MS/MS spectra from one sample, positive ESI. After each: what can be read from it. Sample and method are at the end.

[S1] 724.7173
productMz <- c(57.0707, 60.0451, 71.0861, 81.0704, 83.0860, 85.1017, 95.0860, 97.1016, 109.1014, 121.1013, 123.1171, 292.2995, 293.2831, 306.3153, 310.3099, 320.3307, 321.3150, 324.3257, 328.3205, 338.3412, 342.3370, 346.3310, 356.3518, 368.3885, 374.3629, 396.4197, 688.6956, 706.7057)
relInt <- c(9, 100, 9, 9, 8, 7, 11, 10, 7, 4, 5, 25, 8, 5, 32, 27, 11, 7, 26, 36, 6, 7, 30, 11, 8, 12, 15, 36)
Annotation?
Ion C46H94NO4+, likely [M+H]+ of C46H93NO4; structure open. RT = 1591 s

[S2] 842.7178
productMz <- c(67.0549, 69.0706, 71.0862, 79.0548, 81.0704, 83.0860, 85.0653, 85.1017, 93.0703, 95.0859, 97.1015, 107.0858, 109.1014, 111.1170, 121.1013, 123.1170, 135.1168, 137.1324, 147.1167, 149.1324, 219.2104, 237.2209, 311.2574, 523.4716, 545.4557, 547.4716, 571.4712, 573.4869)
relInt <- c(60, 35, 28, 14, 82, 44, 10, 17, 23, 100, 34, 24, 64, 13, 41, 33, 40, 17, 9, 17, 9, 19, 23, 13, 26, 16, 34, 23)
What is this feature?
Fragments with one fitting formula: 149.1324 C11H17+, 147.1167 C11H15+, 137.1324 C10H17+, 135.1168 C10H15+, 123.1170 C9H15+, 121.1013 C9H13+, 111.1170 C8H15+, 109.1014 C8H13+, 107.0858 C8H11+, 97.1015 C7H13+, 95.0859 C7H11+, 93.0703 C7H9+, 85.1017 C6H13+, 85.0653 C5H9O+, 83.0860 C6H11+, 81.0704 C6H9+, 79.0548 C6H7+. No formula scored well. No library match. RT = 1594 s

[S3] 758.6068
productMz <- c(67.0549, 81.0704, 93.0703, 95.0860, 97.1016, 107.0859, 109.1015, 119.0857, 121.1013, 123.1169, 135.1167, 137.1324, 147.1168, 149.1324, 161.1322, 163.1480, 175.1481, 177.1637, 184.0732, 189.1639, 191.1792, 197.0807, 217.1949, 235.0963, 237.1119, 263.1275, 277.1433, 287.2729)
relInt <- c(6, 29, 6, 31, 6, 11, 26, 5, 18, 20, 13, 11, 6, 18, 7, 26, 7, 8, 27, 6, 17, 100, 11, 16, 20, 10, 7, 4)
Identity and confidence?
Fragments with one fitting formula: 163.1480 C12H19+, 149.1324 C11H17+, 147.1168 C11H15+, 137.1324 C10H17+, 135.1167 C10H15+, 123.1169 C9H15+, 121.1013 C9H13+, 119.0857 C9H11+, 109.1015 C8H13+, 107.0859 C8H11+, 97.1016 C7H13+, 95.0860 C7H11+, 93.0703 C7H9+, 81.0704 C6H9+. No formula scored well. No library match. RT = 1597 s

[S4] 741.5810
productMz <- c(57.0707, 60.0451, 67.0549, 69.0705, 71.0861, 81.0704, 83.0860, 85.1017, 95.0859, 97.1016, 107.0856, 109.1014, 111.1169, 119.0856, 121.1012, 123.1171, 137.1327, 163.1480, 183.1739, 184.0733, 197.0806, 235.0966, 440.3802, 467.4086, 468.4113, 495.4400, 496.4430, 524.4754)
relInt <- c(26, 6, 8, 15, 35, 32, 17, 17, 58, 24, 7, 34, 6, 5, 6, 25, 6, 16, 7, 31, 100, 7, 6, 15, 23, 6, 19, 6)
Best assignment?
Fragments with one fitting formula: 163.1480 C12H19+, 137.1327 C10H17+, 123.1171 C9H15+, 121.1012 C9H13+, 119.0856 C9H11+, 111.1169 C8H15+, 109.1014 C8H13+, 107.0856 C8H11+, 97.1016 C7H13+, 95.0859 C7H11+, 85.1017 C6H13+, 83.0860 C6H11+, 81.0704 C6H9+, 71.0861 C5H11+, 69.0705 C5H9+. No formula scored well. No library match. RT = 1607 s

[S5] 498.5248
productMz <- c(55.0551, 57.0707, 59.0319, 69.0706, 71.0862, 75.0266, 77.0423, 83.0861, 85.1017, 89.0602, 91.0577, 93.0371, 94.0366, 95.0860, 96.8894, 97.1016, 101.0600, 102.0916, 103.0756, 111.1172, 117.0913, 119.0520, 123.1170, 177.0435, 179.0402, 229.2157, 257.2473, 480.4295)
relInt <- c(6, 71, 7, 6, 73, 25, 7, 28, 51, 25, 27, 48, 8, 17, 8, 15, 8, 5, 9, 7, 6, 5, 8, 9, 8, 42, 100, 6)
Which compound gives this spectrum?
Best ion formula, uncertain: C32H68NO2+. This ion alone may not settle the call. Estimated probability 0.69. RT = 1611 s.
Fragment ions: 55.0551: C4H7+; 57.0707: C4H9+; 69.0706: C5H9+; 71.0862: C5H11+; 83.0861: C6H11+; 85.1017: C6H13+; 95.0860: C7H11+; 97.1016: C7H13+; 101.0600: C5H9O2+; 103.0756: C5H11O2+; 111.1172: C8H15+; 117.0913: C6H13O2+; 123.1170: C9H15+; 257.2473: C16H33O2+

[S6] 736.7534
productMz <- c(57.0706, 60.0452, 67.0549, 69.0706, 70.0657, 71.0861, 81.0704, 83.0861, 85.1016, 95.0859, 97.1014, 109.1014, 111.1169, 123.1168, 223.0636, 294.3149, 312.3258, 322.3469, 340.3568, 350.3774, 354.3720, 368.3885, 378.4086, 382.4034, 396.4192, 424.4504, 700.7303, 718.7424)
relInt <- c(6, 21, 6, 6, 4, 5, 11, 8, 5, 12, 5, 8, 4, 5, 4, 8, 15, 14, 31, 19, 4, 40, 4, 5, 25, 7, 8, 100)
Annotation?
Ion formula C48H98NO3+; adduct and structure open. RT = 1621 s

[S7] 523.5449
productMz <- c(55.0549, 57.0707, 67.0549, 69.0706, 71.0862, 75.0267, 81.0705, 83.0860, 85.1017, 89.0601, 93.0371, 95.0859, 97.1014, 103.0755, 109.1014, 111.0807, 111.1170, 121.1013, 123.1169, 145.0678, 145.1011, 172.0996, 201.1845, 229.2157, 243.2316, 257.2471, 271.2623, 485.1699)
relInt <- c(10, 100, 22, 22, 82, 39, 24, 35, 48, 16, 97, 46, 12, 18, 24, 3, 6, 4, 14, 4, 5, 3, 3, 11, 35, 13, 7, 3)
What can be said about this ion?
Ion C35H71O2+, likely [M+H]+ of C35H70O2; structure open. Estimated probability 0.88. RT = 1641 s.
Fragment ions: 55.0549: C4H7+; 57.0707: C4H9+; 67.0549: C5H7+; 69.0706: C5H9+; 71.0862: C5H11+; 81.0705: C6H9+; 83.0860: C6H11+; 85.1017: C6H13+; 95.0859: C7H11+; 97.1014: C7H13+; 103.0755: C5H11O2+; 109.1014: C8H13+; 111.1170: C8H15+; 121.1013: C9H13+; 123.1169: C9H15+; 229.2157: C14H29O2+; 243.2316: C15H31O2+
Chance of each structure for C35H70O2 [M+H]+: icosyl 12-methyltetradecanoate, CCCCCCCCCCCCCCCCCCCCOC(=O)CCCCCCCCCCC(C)CC, p=0.04; tricosyl dodecanoate, CCCCCCCCCCCCCCCCCCCCCCCOC(=O)CCCCCCCCCCC, p=0.03; undecyl tetracosanoate, CCCCCCCCCCCCCCCCCCCCCCCC(=O)OCCCCCCCCCCC, p=0.03; none of these, p=0.90

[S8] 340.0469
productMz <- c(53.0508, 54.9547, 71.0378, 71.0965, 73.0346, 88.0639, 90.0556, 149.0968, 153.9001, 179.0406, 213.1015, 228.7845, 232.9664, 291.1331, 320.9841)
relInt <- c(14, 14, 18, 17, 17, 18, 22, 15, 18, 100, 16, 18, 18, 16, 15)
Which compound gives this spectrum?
Fragments with one fitting formula: 90.0556 C3H8NO2+. No formula scored well. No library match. RT = 1643 s

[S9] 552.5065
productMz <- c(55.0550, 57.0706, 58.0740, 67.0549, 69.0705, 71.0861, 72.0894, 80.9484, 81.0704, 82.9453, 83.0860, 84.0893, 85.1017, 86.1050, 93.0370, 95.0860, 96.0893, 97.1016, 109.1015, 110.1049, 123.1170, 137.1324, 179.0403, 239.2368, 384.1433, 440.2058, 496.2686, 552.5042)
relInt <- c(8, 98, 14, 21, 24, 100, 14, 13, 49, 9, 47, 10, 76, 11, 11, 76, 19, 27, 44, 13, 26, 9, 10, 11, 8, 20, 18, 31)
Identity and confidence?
Fragments with one fitting formula: 137.1324 C10H17+, 123.1170 C9H15+, 109.1015 C8H13+, 97.1016 C7H13+, 95.0860 C7H11+, 85.1017 C6H13+, 83.0860 C6H11+, 81.0704 C6H9+, 71.0861 C5H11+, 69.0705 C5H9+, 67.0549 C5H7+. No formula scored well. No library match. RT = 1644 s

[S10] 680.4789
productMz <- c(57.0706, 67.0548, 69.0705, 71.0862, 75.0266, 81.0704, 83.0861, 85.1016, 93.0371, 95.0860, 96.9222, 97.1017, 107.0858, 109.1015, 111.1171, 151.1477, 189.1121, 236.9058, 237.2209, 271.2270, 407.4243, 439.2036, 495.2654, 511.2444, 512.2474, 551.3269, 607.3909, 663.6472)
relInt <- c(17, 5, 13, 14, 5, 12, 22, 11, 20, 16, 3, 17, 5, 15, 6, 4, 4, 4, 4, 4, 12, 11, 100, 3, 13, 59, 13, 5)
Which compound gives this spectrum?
Best ion formula, uncertain: C42H67NO4P+. This ion alone may not settle the call. RT = 1644 s

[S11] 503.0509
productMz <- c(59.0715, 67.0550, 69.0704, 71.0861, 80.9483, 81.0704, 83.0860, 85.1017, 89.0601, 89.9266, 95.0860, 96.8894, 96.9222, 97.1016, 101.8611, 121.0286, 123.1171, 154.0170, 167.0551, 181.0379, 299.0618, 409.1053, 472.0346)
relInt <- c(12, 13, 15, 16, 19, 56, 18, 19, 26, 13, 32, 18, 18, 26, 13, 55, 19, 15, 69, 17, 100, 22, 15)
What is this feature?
Fragments with one fitting formula: 123.1171 C9H15+, 97.1016 C7H13+, 95.0860 C7H11+, 89.0601 C4H9O2+, 85.1017 C6H13+, 83.0860 C6H11+, 81.0704 C6H9+, 71.0861 C5H11+, 69.0704 C5H9+. No formula scored well. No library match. RT = 1661 s

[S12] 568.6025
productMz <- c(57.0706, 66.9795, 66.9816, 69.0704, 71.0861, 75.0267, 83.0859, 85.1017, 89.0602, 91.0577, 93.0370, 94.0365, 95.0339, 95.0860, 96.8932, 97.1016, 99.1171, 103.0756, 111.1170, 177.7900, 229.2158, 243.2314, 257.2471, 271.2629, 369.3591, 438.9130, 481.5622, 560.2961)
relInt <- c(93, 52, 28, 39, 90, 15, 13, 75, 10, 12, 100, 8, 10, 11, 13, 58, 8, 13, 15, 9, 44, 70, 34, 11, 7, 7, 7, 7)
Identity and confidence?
Ion C37H78NO2+, likely [M+NH4]+ of C37H74O2; structure open. Estimated probability 0.91. RT = 1664 s.
Fragment ions: 57.0706: C4H9+; 69.0704: C5H9+; 71.0861: C5H11+; 83.0859: C6H11+; 85.1017: C6H13+; 95.0860: C7H11+; 97.1016: C7H13+; 99.1171: C7H15+; 103.0756: C5H11O2+; 111.1170: C8H15+; 229.2158: C14H29O2+; 257.2471: C16H33O2+; 271.2629: C17H35O2+

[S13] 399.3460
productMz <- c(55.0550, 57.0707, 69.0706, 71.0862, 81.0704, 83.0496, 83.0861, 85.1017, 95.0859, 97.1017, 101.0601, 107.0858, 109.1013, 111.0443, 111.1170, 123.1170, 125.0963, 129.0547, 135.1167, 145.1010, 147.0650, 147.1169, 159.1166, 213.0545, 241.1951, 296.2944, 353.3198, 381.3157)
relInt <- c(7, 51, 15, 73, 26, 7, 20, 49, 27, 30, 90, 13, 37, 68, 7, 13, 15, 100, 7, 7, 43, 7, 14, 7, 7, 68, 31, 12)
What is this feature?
Ion C24H47O4+, likely [M+H]+ of C24H46O4; structure open. Class: Fatty Acyls. Estimated probability 0.93. RT = 1687 s.
Fragment ions: 55.0550: C4H7+; 57.0707: C4H9+; 69.0706: C5H9+; 71.0862: C5H11+; 81.0704: C6H9+; 83.0496: C5H7O+; 83.0861: C6H11+; 85.1017: C6H13+; 95.0859: C7H11+; 97.1017: C7H13+; 101.0601: C5H9O2+; 107.0858: C8H11+; 109.1013: C8H13+; 111.0443: C6H7O2+; 111.1170: C8H15+; 123.1170: C9H15+; 125.0963: C8H13O+; 129.0547: C6H9O3+; 135.1167: C10H15+; 145.1010: C11H13+; 147.0650: C6H11O4+; 147.1169: C11H15+; 159.1166: C12H15+
Chance of each structure for C24H46O4 [M+H]+: bis(7-methyloctyl) hexanedioate, CC(C)CCCCCCOC(=O)CCCCC(=O)OCCCCCCC(C)C, p=0.16; dinonyl hexanedioate, CCCCCCCCCOC(=O)CCCCC(=O)OCCCCCCCCC, p=0.03; none of these, p=0.81

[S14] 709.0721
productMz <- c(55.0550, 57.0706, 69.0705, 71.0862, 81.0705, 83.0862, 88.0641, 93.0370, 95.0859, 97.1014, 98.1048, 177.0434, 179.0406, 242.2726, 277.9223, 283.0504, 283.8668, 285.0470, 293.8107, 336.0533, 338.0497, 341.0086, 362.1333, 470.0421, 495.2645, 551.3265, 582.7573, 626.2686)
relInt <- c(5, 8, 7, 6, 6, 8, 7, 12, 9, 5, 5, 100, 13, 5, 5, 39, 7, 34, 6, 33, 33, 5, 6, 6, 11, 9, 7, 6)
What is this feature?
Fragments with one fitting formula: 97.1014 C7H13+, 95.0859 C7H11+, 83.0862 C6H11+, 81.0705 C6H9+, 71.0862 C5H11+, 69.0705 C5H9+. No formula scored well. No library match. RT = 1689 s

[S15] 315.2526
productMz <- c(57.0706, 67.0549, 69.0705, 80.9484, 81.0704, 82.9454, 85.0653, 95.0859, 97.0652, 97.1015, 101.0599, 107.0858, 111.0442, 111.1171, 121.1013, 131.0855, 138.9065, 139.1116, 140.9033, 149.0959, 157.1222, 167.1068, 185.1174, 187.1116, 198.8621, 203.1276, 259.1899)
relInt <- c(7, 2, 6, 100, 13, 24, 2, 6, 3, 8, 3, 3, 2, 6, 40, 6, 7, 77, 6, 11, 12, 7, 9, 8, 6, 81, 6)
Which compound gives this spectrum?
Ion C18H35O4+, likely [M+H]+ of C18H34O4; structure open. Class: Fatty Acyls. Estimated probability 1.00. RT = 1693 s.
Fragment ions: 57.0706: C4H9+; 69.0705: C5H9+; 81.0704: C6H9+; 95.0859: C7H11+; 97.1015: C7H13+; 111.1171: C8H15+; 121.1013: C9H13+ (C9H22O4 lost); 131.0855: C10H11+ (C8H24O4 lost); 139.1116: C9H15O+ (C9H20O3 lost); 149.0959: C10H13O+ (C8H22O3 lost); 157.1222: C9H17O2+ (C9H18O2 lost); 167.1068: C10H15O2+ (C8H20O2 lost); 185.1174: C10H17O3+ (C8H18O lost); 203.1276: C10H19O4+ (C8H16 lost)
Chance of each structure for C18H34O4 [M+H]+: Dibutyl sebacate, CCCCOC(=O)CCCCCCCCC(=O)OCCCC, p=0.28; bis(2-methylpropyl) decanedioate, CC(C)COC(=O)CCCCCCCCC(=O)OCC(C)C, p=0.06; 1-O-butyl 10-O-(2-methylpropyl) decanedioate, CCCCOC(=O)CCCCCCCCC(=O)OCC(C)C, p=0.03; none of these, p=0.63

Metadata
Organism listed for the study: Bathymodiolus antarcticus|1684310
Mass spectrometer: Q Exactive
Preparation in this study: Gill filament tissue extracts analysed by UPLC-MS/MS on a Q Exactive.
Sample: material: gill filament
Project: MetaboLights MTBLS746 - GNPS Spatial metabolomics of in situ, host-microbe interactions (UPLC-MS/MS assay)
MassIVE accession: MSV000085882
